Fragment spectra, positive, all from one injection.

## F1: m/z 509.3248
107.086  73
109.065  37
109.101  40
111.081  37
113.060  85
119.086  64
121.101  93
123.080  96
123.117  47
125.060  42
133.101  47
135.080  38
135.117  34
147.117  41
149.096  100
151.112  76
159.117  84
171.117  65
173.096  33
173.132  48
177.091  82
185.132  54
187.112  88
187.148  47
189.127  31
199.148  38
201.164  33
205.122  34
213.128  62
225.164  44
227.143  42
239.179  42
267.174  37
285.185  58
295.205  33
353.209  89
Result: Small ions: 173.132 C13H17+, 171.117 C13H15+, 159.117 C12H15+, 147.117 C11H15+, 135.117 C10H15+, 133.101 C10H13+, 125.060 C7H9O2+, 123.117 C9H15+, 121.101 C9H13+, 119.086 C9H11+, 111.081 C7H11O+, 109.101 C8H13+, 109.065 C7H9O+, 107.086 C8H11+. Formula candidates: C32H45O5+, score 0.38. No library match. It comes off at 7.0 min.

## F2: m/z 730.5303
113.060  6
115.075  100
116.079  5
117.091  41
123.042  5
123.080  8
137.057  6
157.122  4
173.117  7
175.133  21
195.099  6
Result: C36H76NO13+; most likely C36H72O13 as [M+NH4]+. No structure assigned. Confidence 0.73. It comes off at 7.0 min.
Assigned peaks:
  175.133 = C9H19O3+
  173.117 = C9H17O3+
  157.122 = C9H17O2+
  117.091 = C6H13O2+
  115.075 = C6H11O2+
  113.060 = C6H9O2+
Chance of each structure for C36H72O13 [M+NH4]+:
  0.11 CC(O)COC(C)COC(C)COC(C)COC(C)COC(C)COC(C)COC(C)COC(C)COC(C)COC(C)COCC1CO1 (in silico)
  0.89 something else

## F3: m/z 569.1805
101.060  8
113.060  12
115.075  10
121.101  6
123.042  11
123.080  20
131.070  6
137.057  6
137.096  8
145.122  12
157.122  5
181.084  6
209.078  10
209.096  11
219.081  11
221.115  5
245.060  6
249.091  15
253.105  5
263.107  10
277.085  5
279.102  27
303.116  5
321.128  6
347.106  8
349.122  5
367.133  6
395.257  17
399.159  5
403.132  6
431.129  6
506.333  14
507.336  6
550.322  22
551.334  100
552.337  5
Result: Small ions: 131.070 C6H11O3+, 121.101 C9H13+, 101.060 C5H9O2+. Formula: undetermined. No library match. It comes off at 7.1 min.

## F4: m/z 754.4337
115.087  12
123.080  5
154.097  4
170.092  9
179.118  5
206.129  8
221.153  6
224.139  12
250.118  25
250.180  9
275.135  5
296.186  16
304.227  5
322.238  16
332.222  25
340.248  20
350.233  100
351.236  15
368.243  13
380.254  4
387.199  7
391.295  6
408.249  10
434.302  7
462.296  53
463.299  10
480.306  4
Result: Small ions: 170.092 C7H12N3O2+, 115.087 C5H11N2O+. Formula: undetermined. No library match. It comes off at 7.1 min.

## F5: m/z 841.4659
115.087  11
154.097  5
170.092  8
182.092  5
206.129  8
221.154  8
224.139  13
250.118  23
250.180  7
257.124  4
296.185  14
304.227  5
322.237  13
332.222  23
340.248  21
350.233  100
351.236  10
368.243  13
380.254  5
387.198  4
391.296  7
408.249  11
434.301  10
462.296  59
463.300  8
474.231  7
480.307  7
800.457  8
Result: Likely CCC(C)CC1CCC(O)(C(C)(O)C(=O)NC2C(=O)N3NCCCC3C(=O)N(O)C(C)C(=O)NCC(=O)N3NCCCC3C(=O)N(O)C(C)C(=O)OC2C(C)C)OC1C or a close isomer (C38H64N8O13, [M+H]+). Confidence 0.73. It comes off at 7.1 min.
Assigned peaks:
  391.296 = C23H39N2O3+
  332.222 = C20H30NO3+
  322.237 = C19H32NO3+
  304.227 = C19H30NO2+
  296.185 = C16H26NO4+
  250.180 = C15H24NO2+
  250.118 = C12H16N3O3+
  224.139 = C11H18N3O2+
  221.154 = C14H21O2+
  206.129 = C11H16N3O+
  182.092 = C8H12N3O2+
  170.092 = C7H12N3O2+
  154.097 = C7H12N3O+
  115.087 = C5H11N2O+
Chance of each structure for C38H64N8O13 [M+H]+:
  0.73 CCC(C)CC1CCC(O)(C(C)(O)C(=O)NC2C(=O)N3NCCCC3C(=O)N(O)C(C)C(=O)NCC(=O)N3NCCCC3C(=O)N(O)C(C)C(=O)OC2C(C)C)OC1C
  0.27 something else

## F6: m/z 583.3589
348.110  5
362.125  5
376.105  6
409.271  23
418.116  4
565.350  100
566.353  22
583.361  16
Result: Neutral losses: H2O to 565.350. Formula candidates: C30H51N2O9+, score 0.56. The first would be C30H50N2O9 as [M+H]+. Under C30H51N2O9+: main product ions: 565.350 C30H49N2O8+, 409.271 C22H37N2O5+. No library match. It comes off at 7.1 min.

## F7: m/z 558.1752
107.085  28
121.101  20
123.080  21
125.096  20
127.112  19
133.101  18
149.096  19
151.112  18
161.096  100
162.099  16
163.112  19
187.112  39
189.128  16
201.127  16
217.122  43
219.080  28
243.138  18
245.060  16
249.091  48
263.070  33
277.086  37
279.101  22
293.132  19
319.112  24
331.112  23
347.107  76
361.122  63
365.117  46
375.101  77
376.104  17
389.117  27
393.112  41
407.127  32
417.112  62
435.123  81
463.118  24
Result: Small ions: 149.096 C10H13O+, 133.101 C10H13+, 125.096 C8H13O+, 121.101 C9H13+, 107.085 C8H11+. Formula candidates: C31H28NO9+, score 0.44. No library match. It comes off at 7.1 min.

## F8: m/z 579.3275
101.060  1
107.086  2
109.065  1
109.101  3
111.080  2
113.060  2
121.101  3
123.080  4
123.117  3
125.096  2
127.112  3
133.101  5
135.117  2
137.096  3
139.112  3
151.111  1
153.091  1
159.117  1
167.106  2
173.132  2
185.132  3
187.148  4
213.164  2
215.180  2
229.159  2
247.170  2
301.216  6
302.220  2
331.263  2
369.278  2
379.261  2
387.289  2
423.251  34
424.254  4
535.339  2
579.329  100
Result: C33H48NaO7+; most likely C33H48O7 as [M+Na]+. No structure assigned. This scan alone may not settle the call. Confidence 0.84. It comes off at 7.1 min.
Assigned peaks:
  579.329 = precursor
  535.339 = C32H48NaO5+ (CO2 lost)
  387.289 = C25H39O3+ (C8H9NaO4 lost)
  331.263 = C22H35O2+
  301.216 = C20H29O2+
  247.170 = C16H23O2+
  229.159 = C16H21O+
  215.180 = C16H23+
  213.164 = C16H21+
  187.148 = C14H19+
  185.132 = C14H17+
  173.132 = C13H17+
  167.106 = C10H15O2+
  159.117 = C12H15+
  153.091 = C9H13O2+
  151.111 = C10H15O+
  139.112 = C9H15O+
  137.096 = C9H13O+
  135.117 = C10H15+
  133.101 = C10H13+
  127.112 = C8H15O+
  125.096 = C8H13O+
  123.117 = C9H15+
  121.101 = C9H13+
  113.060 = C6H9O2+
  111.080 = C7H11O+
  109.101 = C8H13+
  109.065 = C7H9O+
  107.086 = C8H11+
  101.060 = C5H9O2+
Chance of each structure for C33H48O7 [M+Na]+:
  0.28 Kazusamycin, CCC(C=CC1OC(=O)C=CC1C)=CC(C)CC=CC(C)=CC(CO)C(=O)C(C)C(O)C(C)CC(C)=CC(=O)O
  0.09 CCC(C=CC1CC(C)=CC(=O)O1)=CC(C)CC=CC(C)=CC(CO)C(=O)C(C)C(O)C(C)CC(C)=CC(=O)O
  0.03 CCC(C=CC1CC(C)=CC(=O)O1)=CC(C)CC(C)=CC=CC(CO)C(=O)C(C)C(O)C(C)CC(C)=CC(=O)O
  0.60 something else

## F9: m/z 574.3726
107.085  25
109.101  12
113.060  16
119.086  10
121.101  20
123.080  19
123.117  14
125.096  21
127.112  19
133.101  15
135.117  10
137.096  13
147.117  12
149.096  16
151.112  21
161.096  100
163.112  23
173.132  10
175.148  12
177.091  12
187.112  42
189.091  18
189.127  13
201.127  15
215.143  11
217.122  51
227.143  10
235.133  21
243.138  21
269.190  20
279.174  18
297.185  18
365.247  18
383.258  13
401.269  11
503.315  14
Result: C33H52NO7+; most likely C33H48O7 as [M+NH4]+. No structure assigned. This scan alone may not settle the call. Confidence 0.85. It comes off at 7.1 min.
Assigned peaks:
  503.315 = C33H43O4+ (H9NO3 lost)
  401.269 = C25H37O4+ (C8H15NO3 lost)
  383.258 = C25H35O3+ (C8H17NO4 lost)
  365.247 = C25H33O2+
  297.185 = C20H25O2+
  279.174 = C20H23O+
  269.190 = C19H25O+
  243.138 = C16H19O2+
  235.133 = C14H19O3+
  227.143 = C16H19O+
  217.122 = C14H17O2+
  215.143 = C15H19O+
  201.127 = C14H17O+
  189.127 = C13H17O+
  189.091 = C12H13O2+
  187.112 = C13H15O+
  177.091 = C11H13O2+
  175.148 = C13H19+
  173.132 = C13H17+
  163.112 = C11H15O+
  161.096 = C11H13O+
  151.112 = C10H15O+
  149.096 = C10H13O+
  147.117 = C11H15+
  137.096 = C9H13O+
  135.117 = C10H15+
  133.101 = C10H13+
  127.112 = C8H15O+
  125.096 = C8H13O+
  123.117 = C9H15+
  121.101 = C9H13+
  119.086 = C9H11+
  113.060 = C6H9O2+
  109.101 = C8H13+
  107.085 = C8H11+
Chance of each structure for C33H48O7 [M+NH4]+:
  0.08 Kazusamycin, CCC(C=CC1OC(=O)C=CC1C)=CC(C)CC=CC(C)=CC(CO)C(=O)C(C)C(O)C(C)CC(C)=CC(=O)O
  0.03 globostellatic acid C, COC(C=CC(C)=CC=CC(C)=C1C(=O)CC2C1(C)CCC1C2(C)CCC(OC(C)=O)C1(C)C(=O)O)C(C)(C)O
  0.89 something else

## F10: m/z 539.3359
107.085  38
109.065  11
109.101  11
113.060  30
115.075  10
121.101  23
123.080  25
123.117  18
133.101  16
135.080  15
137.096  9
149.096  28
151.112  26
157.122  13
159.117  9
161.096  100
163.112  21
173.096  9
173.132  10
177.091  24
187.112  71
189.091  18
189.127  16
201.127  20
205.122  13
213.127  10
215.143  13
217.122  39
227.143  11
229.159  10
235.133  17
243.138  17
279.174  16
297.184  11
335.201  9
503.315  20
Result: Neutral losses: 2 H2O to 503.315. Formula candidates: C33H47O6+, score 0.76; C26H52O9P+, score 0.15. Under C33H47O6+: main product ions: 503.315 C33H43O4+, 335.201 C23H27O2+, 297.184 C20H25O2+, 279.174 C20H23O+, 243.138 C16H19O2+, 235.133 C14H19O3+, 229.159 C16H21O+, 227.143 C16H19O+, 217.122 C14H17O2+, 215.143 C15H19O+, 213.127 C15H17O+, 205.122 C13H17O2+, 201.127 C14H17O+, 189.127 C13H17O+, 189.091 C12H13O2+, 187.112 C13H15O+, 177.091 C11H13O2+, 173.132 C13H17+, 173.096 C12H13O+, 163.112 C11H15O+, 161.096 C11H13O+, 159.117 C12H15+, 157.122 C9H17O2+, 151.112 C10H15O+, 149.096 C10H13O+, 137.096 C9H13O+, 135.080 C9H11O+, 133.101 C10H13+, 123.117 C9H15+, 121.101 C9H13+, 115.075 C6H11O2+, 113.060 C6H9O2+, 109.101 C8H13+, 109.065 C7H9O+, 107.085 C8H11+. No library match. It comes off at 7.1 min.

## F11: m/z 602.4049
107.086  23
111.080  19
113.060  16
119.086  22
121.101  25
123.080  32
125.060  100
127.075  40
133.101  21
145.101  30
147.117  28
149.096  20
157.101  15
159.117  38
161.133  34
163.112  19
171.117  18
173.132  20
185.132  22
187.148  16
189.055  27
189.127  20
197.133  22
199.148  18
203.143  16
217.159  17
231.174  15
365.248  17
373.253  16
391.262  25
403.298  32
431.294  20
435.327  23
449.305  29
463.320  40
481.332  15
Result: Small ions: 173.132 C13H17+, 171.117 C13H15+, 163.112 C11H15O+, 161.133 C12H17+, 159.117 C12H15+, 157.101 C12H13+, 149.096 C10H13O+, 147.117 C11H15+, 145.101 C11H13+, 133.101 C10H13+, 127.075 C7H11O2+, 125.060 C7H9O2+, 121.101 C9H13+, 119.086 C9H11+, 107.086 C8H11+. Formula: undetermined. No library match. It comes off at 7.2 min.

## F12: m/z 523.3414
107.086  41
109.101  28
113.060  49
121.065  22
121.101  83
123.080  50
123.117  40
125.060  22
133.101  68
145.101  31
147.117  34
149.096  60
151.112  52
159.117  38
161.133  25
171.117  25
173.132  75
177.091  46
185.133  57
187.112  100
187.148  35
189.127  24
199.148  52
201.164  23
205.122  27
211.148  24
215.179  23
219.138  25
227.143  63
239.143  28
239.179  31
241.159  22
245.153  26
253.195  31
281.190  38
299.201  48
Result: [M+H-H2O]+ of C33H48O6; a weak lead is Leptomycin, CCC(C=CC1OC(=O)C=CC1C)=CC(C)CC=CC(C)=CC(C)C(=O)C(C)C(O)C(C)CC(C)=CC(=O)O or something close to it. Confidence 0.52. It comes off at 7.2 min.
Assigned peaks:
  299.201 = C20H27O2+
  281.190 = C20H25O+
  253.195 = C19H25+
  245.153 = C16H21O2+
  241.159 = C17H21O+
  239.179 = C18H23+
  239.143 = C17H19O+
  227.143 = C16H19O+
  219.138 = C14H19O2+
  215.179 = C16H23+
  211.148 = C16H19+
  205.122 = C13H17O2+
  201.164 = C15H21+
  199.148 = C15H19+
  189.127 = C13H17O+
  187.148 = C14H19+
  187.112 = C13H15O+
  185.133 = C14H17+
  177.091 = C11H13O2+
  173.132 = C13H17+
  171.117 = C13H15+
  161.133 = C12H17+
  159.117 = C12H15+
  151.112 = C10H15O+
  149.096 = C10H13O+
  147.117 = C11H15+
  145.101 = C11H13+
  133.101 = C10H13+
  125.060 = C7H9O2+
  123.117 = C9H15+
  121.101 = C9H13+
  121.065 = C8H9O+
  113.060 = C6H9O2+
  109.101 = C8H13+
  107.086 = C8H11+
Chance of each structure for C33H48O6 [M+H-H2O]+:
  0.13 Leptomycin, CCC(C=CC1OC(=O)C=CC1C)=CC(C)CC=CC(C)=CC(C)C(=O)C(C)C(O)C(C)CC(C)=CC(=O)O
  0.87 something else

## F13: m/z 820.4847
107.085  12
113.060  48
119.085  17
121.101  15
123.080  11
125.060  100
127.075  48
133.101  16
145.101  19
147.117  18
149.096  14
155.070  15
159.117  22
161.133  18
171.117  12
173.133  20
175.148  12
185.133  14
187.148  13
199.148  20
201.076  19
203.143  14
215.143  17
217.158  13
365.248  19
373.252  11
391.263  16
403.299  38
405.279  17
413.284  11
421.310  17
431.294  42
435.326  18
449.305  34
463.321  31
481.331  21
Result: Small ions: 173.133 C13H17+, 171.117 C13H15+, 161.133 C12H17+, 159.117 C12H15+, 147.117 C11H15+, 145.101 C11H13+, 133.101 C10H13+, 127.075 C7H11O2+, 121.101 C9H13+, 119.085 C9H11+, 107.085 C8H11+. Formula: undetermined. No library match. It comes off at 7.2 min.

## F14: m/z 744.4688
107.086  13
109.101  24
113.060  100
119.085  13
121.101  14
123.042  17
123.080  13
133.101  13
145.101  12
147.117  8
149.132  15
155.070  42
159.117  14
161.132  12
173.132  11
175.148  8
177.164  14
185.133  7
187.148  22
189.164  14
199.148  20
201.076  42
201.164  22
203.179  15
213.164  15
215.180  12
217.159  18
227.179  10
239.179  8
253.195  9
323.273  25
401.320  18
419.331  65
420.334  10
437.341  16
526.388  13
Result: Formula candidates: C42H66NO10+, score 0.53. The first would be C42H65NO10 as [M+H]+. Under C42H66NO10+: fragments: 526.388 C33H52NO4+, 437.341 C30H45O2+, 419.331 C30H43O+, 401.320 C30H41+, 323.273 C24H35+, 253.195 C19H25+, 239.179 C18H23+, 227.179 C17H23+, 217.159 C15H21O+, 215.180 C16H23+, 213.164 C16H21+, 203.179 C15H23+, 201.164 C15H21+, 201.076 C9H13O5+, 199.148 C15H19+, 189.164 C14H21+, 187.148 C14H19+, 185.133 C14H17+, 177.164 C13H21+, 175.148 C13H19+, 173.132 C13H17+, 161.132 C12H17+, 159.117 C12H15+, 155.070 C8H11O3+, 149.132 C11H17+, 147.117 C11H15+, 145.101 C11H13+, 133.101 C10H13+, 121.101 C9H13+, 119.085 C9H11+, 113.060 C6H9O2+, 109.101 C8H13+, 107.086 C8H11+. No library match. It comes off at 7.2 min.

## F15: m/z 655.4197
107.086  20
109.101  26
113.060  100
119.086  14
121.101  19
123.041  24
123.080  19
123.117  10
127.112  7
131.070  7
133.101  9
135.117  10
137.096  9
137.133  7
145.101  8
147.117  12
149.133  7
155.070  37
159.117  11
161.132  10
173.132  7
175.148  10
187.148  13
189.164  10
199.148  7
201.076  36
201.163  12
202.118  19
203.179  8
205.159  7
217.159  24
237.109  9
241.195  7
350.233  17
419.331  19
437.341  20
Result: Small ions: 173.132 C13H17+, 161.132 C12H17+, 159.117 C12H15+, 149.133 C11H17+, 147.117 C11H15+, 145.101 C11H13+, 137.133 C10H17+, 135.117 C10H15+, 133.101 C10H13+, 127.112 C8H15O+, 123.117 C9H15+, 121.101 C9H13+, 119.086 C9H11+, 113.060 C6H9O2+, 109.101 C8H13+, 107.086 C8H11+. Formula: undetermined. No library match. It comes off at 7.2 min.

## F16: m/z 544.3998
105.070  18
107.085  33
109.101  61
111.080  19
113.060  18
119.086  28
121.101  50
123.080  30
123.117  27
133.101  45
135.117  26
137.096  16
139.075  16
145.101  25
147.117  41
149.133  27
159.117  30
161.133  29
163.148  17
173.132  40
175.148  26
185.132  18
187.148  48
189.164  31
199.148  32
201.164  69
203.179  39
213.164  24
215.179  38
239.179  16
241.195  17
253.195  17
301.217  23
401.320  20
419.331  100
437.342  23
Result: Tentative composition C33H54NO5+. Confidence 0.87. It comes off at 7.2 min.
Assigned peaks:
  437.342 = C30H45O2+ (C3H9NO3 lost)
  419.331 = C30H43O+ (C3H11NO4 lost)
  401.320 = C30H41+ (C3H13NO5 lost)
  301.217 = C20H29O2+
  253.195 = C19H25+
  241.195 = C18H25+
  239.179 = C18H23+
  215.179 = C16H23+
  213.164 = C16H21+
  203.179 = C15H23+
  201.164 = C15H21+
  199.148 = C15H19+
  189.164 = C14H21+
  187.148 = C14H19+
  185.132 = C14H17+
  175.148 = C13H19+
  173.132 = C13H17+
  163.148 = C12H19+
  161.133 = C12H17+
  159.117 = C12H15+
  149.133 = C11H17+
  147.117 = C11H15+
  145.101 = C11H13+
  139.075 = C8H11O2+
  137.096 = C9H13O+
  135.117 = C10H15+
  133.101 = C10H13+
  123.117 = C9H15+
  121.101 = C9H13+
  119.086 = C9H11+
  113.060 = C6H9O2+
  111.080 = C7H11O+
  109.101 = C8H13+
  107.085 = C8H11+
  105.070 = C8H9+

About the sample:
Sample origin: Streptomyces sp.
Acquired on: Q Exactive
Preparation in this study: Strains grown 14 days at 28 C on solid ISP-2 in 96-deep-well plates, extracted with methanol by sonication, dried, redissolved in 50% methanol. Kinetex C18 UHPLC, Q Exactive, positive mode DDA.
Sample: time: 14 days; material: culture extract; method: C18 reversed phase, positive mode DDA, Q Exactive; medium: ISP-2 agar; extract: methanol
Study: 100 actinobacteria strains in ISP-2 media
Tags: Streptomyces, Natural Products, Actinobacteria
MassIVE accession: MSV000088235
